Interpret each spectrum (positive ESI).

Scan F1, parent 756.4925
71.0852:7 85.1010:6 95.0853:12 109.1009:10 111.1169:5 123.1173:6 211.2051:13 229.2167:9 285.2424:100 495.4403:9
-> Likely the lipid SQDG 28:0 (C37H70O12S, [M+NH4]+). Estimated probability 0.87. tR 24.5 min.
Peak formulas, by exact mass: 495.4403 = C31H59O4+ | 285.2424 = C17H33O3+ | 229.2167 = C14H29O2+ | 211.2051 = C14H27O+ | 123.1173 = C9H15+ | 111.1169 = C8H15+ | 109.1009 = C8H13+ | 95.0853 = C7H11+ | 85.1010 = C6H13+ | 71.0852 = C5H11+

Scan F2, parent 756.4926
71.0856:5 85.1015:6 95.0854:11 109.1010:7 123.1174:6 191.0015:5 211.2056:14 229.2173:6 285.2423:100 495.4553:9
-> Likely the lipid SQDG 28:0 (C37H70O12S, [M+NH4]+). Estimated probability 0.75. tR 24.5 min.
Peak formulas, by exact mass: 495.4553 = C35H59O+ | 285.2423 = C17H33O3+ | 211.2056 = C14H27O+ | 191.0015 = C6H7O5S+ | 123.1174 = C9H15+ | 109.1010 = C8H13+ | 95.0854 = C7H11+ | 85.1015 = C6H13+ | 71.0856 = C5H11+

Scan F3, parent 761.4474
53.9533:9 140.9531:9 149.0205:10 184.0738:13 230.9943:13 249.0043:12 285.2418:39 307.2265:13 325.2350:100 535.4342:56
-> A weak lead: SQDG 28:0, C37H70O12S, [M+Na]+. Estimated probability 0.52. tR 24.6 min.
Peak formulas, by exact mass: 325.2350 = C17H34NaO4+ | 307.2265 = C19H31O3+ | 285.2418 = C17H33O3+ | 249.0043 = C6H10NaO7S+ | 184.0738 = C9H12O4+• | 149.0205 = C6H6NaO3+

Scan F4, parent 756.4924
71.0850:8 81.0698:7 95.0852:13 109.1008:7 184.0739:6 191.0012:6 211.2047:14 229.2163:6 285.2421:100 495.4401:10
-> Likely the lipid SQDG 28:0 (C37H70O12S, [M+NH4]+). Estimated probability 0.87. tR 24.7 min.
Peak formulas, by exact mass: 495.4401 = C31H59O4+ | 285.2421 = C17H33O3+ | 229.2163 = C14H29O2+ | 211.2047 = C14H27O+ | 191.0012 = C6H7O5S+ | 109.1008 = C8H13+ | 95.0852 = C7H11+ | 81.0698 = C6H9+ | 71.0850 = C5H11+

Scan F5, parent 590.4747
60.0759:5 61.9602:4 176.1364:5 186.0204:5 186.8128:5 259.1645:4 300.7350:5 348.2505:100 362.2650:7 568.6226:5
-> Likely formula C34H65NO5 ([M+Na]+, ion C34H65NNaO5+). Likely class: Carboxylic acids and derivatives. This scan alone may not settle the call. Estimated probability 0.93. tR 24.8 min.
Peak formulas, by exact mass: 348.2505 = C19H35NNaO3+
Chance of each structure for C34H65NO5 [M+Na]+: CC(C)CCCCCCCCCCCC(=O)OC(CCCCCCCCCCCC(C)C)CC(=O)NCC(=O)O: 30% | NAGly 15:0/17:0, CCCCCCCCCCCCCCC(=O)OC(CCCCCCCC)CCCCCCCC(=O)NCC(=O)O: 17% | CCCCCCCCCCCCCCC(CC(=O)NCC(=O)O)OC(=O)CCCCCCCCCCCC(C)C: 6% | other: 47%

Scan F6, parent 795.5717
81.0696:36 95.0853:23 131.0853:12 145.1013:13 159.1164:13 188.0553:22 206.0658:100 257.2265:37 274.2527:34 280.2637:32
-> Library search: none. No formula scored well. Fragments with one fitting formula: 159.1164 C12H15+, 145.1013 C11H13+, 131.0853 C10H11+, 95.0853 C7H11+, 81.0696 C6H9+. tR 24.8 min.

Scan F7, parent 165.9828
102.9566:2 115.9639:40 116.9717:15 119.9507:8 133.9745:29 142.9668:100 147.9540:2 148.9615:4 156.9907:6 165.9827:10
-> Likely inorganic or metal-containing ion. Estimated probability 0.80. tR 24.9 min.

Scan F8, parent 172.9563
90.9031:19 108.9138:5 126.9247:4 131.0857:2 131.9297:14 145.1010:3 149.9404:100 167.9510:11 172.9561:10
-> Likely inorganic or metal-containing ion. Estimated probability 0.80. tR 25.0 min.

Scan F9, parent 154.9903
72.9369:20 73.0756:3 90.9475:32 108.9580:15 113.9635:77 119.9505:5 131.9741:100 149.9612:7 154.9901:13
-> Likely inorganic or metal-containing ion. Estimated probability 0.80. tR 25.0 min.

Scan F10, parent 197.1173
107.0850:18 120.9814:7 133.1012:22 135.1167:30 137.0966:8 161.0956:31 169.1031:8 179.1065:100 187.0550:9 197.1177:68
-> [M+H]+ of C11H16O3, probably Loliolide, CC1(C)CC(O)CC2(C)OC(=O)C=C12. Estimated probability 0.81. tR 25.0 min.
Peak formulas, by exact mass: 197.1177 = precursor | 179.1065 = C11H15O2+ | 161.0956 = C11H13O+ | 137.0966 = C9H13O+ | 135.1167 = C10H15+ | 133.1012 = C10H13+ | 107.0850 = C8H11+
Chance of each structure for C11H16O3 [M+H]+: Loliolide, CC1(C)CC(O)CC2(C)OC(=O)C=C12: 81% | other: 19%

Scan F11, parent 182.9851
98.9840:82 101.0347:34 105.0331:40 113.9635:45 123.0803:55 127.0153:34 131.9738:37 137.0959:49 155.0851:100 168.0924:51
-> Likely inorganic or metal-containing ion. This scan alone may not settle the call. Estimated probability 0.78. tR 25.0 min.

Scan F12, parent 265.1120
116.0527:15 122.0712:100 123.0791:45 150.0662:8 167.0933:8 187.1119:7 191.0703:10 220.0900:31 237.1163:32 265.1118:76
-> Ion formula probably C12H17N4OS+. Estimated probability 0.80. tR 25.1 min.
Peak formulas, by exact mass: 265.1118 = precursor | 237.1163 = C11H17N4S+ | 220.0900 = C11H14N3S+ | 167.0933 = C7H11N4O+ | 150.0662 = C7H8N3O+ | 123.0791 = C6H9N3+• | 122.0712 = C6H8N3+ | 116.0527 = C5H10NS+

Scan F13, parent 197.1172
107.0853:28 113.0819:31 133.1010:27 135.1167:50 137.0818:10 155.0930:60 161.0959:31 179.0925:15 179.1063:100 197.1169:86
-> [M+H]+ of C11H16O3; best candidate, uncertain: Loliolide, CC1(C)CC(O)CC2(C)OC(=O)C=C12. Estimated probability 0.60. tR 25.1 min.
Peak formulas, by exact mass: 197.1169 = precursor | 179.1063 = C11H15O2+ | 161.0959 = C11H13O+ | 135.1167 = C10H15+ | 133.1010 = C10H13+ | 107.0853 = C8H11+
Chance of each structure for C11H16O3 [M+H]+: Loliolide, CC1(C)CC(O)CC2(C)OC(=O)C=C12: 60% | other: 40%

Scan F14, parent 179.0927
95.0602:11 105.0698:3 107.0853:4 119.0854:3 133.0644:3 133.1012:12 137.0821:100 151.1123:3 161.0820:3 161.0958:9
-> Ion formula probably C8H11N4O+. Estimated probability 0.82. tR 25.1 min.
Peak formulas, by exact mass: 137.0821 = C6H9N4+ | 95.0602 = C5H7N2+

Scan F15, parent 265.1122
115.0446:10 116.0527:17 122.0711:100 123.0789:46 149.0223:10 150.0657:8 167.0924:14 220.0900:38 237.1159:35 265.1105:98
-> Ion formula probably C12H17N4OS+. Estimated probability 0.80. tR 25.1 min.
Peak formulas, by exact mass: 265.1105 = precursor | 237.1159 = C11H17N4S+ | 220.0900 = C11H14N3S+ | 167.0924 = C7H11N4O+ | 150.0657 = C7H8N3O+ | 123.0789 = C6H9N3+• | 122.0711 = C6H8N3+ | 116.0527 = C5H10NS+

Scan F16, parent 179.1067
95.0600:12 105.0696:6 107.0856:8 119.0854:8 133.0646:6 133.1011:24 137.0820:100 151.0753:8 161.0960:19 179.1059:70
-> The ion is C11H15O2+. tR 25.2 min.

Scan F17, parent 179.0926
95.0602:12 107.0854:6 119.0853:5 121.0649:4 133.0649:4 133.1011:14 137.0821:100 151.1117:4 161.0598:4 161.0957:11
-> Ion formula probably C8H11N4O+. Estimated probability 0.82. tR 25.3 min.
Peak formulas, by exact mass: 137.0821 = C6H9N4+ | 95.0602 = C5H7N2+

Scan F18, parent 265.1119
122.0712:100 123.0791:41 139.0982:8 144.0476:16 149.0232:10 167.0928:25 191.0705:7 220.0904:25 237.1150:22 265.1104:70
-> Ion formula probably C12H17N4OS+. Estimated probability 0.80. tR 25.3 min.
Peak formulas, by exact mass: 265.1104 = precursor | 220.0904 = C11H14N3S+ | 167.0928 = C7H11N4O+ | 144.0476 = C6H10NOS+ | 139.0982 = C6H11N4+ | 123.0791 = C6H9N3+• | 122.0712 = C6H8N3+

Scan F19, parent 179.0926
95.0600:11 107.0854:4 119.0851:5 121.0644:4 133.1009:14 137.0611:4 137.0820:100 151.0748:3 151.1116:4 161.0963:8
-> Ion formula probably C8H11N4O+. Estimated probability 0.82. tR 25.7 min.
Peak formulas, by exact mass: 137.0820 = C6H9N4+ | 95.0600 = C5H7N2+

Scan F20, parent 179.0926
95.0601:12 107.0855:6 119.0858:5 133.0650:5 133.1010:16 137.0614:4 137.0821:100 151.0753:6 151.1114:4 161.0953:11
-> Ion formula probably C8H11N4O+. Estimated probability 0.82. tR 25.7 min.
Peak formulas, by exact mass: 137.0821 = C6H9N4+ | 95.0601 = C5H7N2+

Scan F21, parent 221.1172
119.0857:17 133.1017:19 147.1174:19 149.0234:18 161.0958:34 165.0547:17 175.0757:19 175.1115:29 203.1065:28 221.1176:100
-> Likely formula C13H16O3 ([M+H]+, ion C13H17O3+). Estimated probability 0.70. tR 25.8 min.
Peak formulas, by exact mass: 221.1176 = precursor | 203.1065 = C13H15O2+ | 175.1115 = C12H15O+ | 175.0757 = C11H11O2+ | 165.0547 = C9H9O3+ | 161.0958 = C11H13O+ | 149.0234 = C8H5O3+ | 147.1174 = C11H15+ | 133.1017 = C10H13+ | 119.0857 = C9H11+

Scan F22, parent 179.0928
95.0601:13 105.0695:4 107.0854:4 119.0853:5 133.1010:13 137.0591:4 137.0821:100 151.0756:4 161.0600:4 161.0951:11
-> Ion formula probably C8H11N4O+. Estimated probability 0.82. tR 25.8 min.
Peak formulas, by exact mass: 137.0821 = C6H9N4+ | 95.0601 = C5H7N2+

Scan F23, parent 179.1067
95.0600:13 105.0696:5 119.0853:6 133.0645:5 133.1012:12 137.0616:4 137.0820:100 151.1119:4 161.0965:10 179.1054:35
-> The ion is C11H15O2+. Some main peaks are unassigned, so the spectrum may be mixed. tR 25.9 min.

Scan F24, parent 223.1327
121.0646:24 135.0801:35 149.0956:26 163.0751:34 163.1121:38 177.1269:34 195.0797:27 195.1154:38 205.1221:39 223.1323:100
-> Likely formula C13H18O3 ([M+H]+, ion C13H19O3+). Estimated probability 0.82. tR 25.9 min.
Peak formulas, by exact mass: 223.1323 = precursor | 205.1221 = C13H17O2+ | 177.1269 = C12H17O+ | 163.1121 = C11H15O+ | 163.0751 = C10H11O2+ | 149.0956 = C10H13O+ | 135.0801 = C9H11O+ | 121.0646 = C8H9O+
Chance of each structure for C13H18O3 [M+H]+: CC(=O)C=CC12OC1(C)C(=O)CCC2(C)C: 21% | other: 79%

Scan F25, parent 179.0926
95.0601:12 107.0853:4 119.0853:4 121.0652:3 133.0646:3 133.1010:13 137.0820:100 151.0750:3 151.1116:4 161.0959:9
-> Ion formula probably C8H11N4O+. Estimated probability 0.82. tR 26.0 min.
Peak formulas, by exact mass: 137.0820 = C6H9N4+ | 95.0601 = C5H7N2+

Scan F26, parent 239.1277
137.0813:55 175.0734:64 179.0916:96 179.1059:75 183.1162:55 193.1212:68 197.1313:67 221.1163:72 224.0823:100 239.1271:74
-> Ion formula probably C13H19O4+. Estimated probability 0.88. tR 26.1 min.
Peak formulas, by exact mass: 239.1271 = precursor | 221.1163 = C13H17O3+ | 193.1212 = C12H17O2+ | 179.1059 = C11H15O2+ | 137.0813 = C5H13O4+
Chance of each structure for C13H18O4 [M+H]+: CC12CCC(=O)C(CCC(=O)O)C1CCC2=O: 8% | C=CC1CC2(C(=O)OC)CCCC1(C)OC2=O: 5% | CC12C=CC3(OO1)C(C)(C)CCC(=O)C3(C)O2: 5% | other: 82%

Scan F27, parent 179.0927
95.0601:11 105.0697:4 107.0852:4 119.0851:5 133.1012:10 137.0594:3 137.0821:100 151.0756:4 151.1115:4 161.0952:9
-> Ion formula probably C8H11N4O+. Estimated probability 0.82. tR 26.2 min.
Peak formulas, by exact mass: 137.0821 = C6H9N4+ | 95.0601 = C5H7N2+

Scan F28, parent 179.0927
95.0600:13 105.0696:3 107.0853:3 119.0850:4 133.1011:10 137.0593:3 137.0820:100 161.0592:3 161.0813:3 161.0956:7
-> Ion formula probably C8H11N4O+. Estimated probability 0.82. tR 26.3 min.
Peak formulas, by exact mass: 137.0820 = C6H9N4+ | 95.0600 = C5H7N2+

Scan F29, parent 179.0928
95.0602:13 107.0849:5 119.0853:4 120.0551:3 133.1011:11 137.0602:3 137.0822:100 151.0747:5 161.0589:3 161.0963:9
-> Ion formula probably C8H11N4O+. Estimated probability 0.82. tR 26.3 min.
Peak formulas, by exact mass: 137.0822 = C6H9N4+ | 95.0602 = C5H7N2+

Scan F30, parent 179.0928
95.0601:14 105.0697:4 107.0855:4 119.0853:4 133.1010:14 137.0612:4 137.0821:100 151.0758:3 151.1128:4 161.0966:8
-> Ion formula probably C8H11N4O+. Estimated probability 0.82. tR 26.5 min.
Peak formulas, by exact mass: 137.0821 = C6H9N4+ | 95.0601 = C5H7N2+

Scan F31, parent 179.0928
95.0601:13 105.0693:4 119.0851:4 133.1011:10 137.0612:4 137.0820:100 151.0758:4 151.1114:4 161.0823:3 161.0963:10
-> Ion formula probably C8H11N4O+. Estimated probability 0.82. tR 26.5 min.
Peak formulas, by exact mass: 137.0820 = C6H9N4+ | 95.0601 = C5H7N2+

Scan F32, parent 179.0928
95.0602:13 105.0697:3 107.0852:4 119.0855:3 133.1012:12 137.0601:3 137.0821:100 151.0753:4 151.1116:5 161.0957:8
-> Ion formula probably C8H11N4O+. Estimated probability 0.82. tR 26.6 min.
Peak formulas, by exact mass: 137.0821 = C6H9N4+ | 95.0602 = C5H7N2+

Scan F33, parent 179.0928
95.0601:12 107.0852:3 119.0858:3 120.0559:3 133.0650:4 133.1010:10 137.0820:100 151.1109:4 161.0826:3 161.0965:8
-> Ion formula probably C8H11N4O+. Estimated probability 0.82. tR 26.7 min.
Peak formulas, by exact mass: 137.0820 = C6H9N4+ | 95.0601 = C5H7N2+

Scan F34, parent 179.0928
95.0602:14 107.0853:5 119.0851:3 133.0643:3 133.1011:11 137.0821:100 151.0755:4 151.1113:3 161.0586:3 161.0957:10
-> Ion formula probably C8H11N4O+. Estimated probability 0.82. tR 26.8 min.
Peak formulas, by exact mass: 137.0821 = C6H9N4+ | 95.0602 = C5H7N2+

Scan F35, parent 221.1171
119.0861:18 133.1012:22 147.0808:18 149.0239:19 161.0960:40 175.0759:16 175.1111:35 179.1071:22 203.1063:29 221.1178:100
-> Likely formula C13H16O3 ([M+H]+, ion C13H17O3+). Estimated probability 0.72. tR 27.0 min.
Peak formulas, by exact mass: 221.1178 = precursor | 203.1063 = C13H15O2+ | 179.1071 = C11H15O2+ | 175.1111 = C12H15O+ | 175.0759 = C11H11O2+ | 161.0960 = C11H13O+ | 149.0239 = C8H5O3+ | 147.0808 = C10H11O+ | 133.1012 = C10H13+ | 119.0861 = C9H11+

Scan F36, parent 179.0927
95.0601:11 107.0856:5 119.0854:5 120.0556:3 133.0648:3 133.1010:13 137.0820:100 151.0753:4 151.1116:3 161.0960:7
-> Ion formula probably C8H11N4O+. Estimated probability 0.82. tR 27.0 min.
Peak formulas, by exact mass: 137.0820 = C6H9N4+ | 95.0601 = C5H7N2+

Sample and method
Source given for the study: environmental samples
MS platform: Q Exactive
Preparation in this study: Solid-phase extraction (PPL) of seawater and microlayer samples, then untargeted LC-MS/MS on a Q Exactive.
Extract: solid-phase extraction (PPL)
Material: total organic matter
Setting: seaspray mesocosm
Study: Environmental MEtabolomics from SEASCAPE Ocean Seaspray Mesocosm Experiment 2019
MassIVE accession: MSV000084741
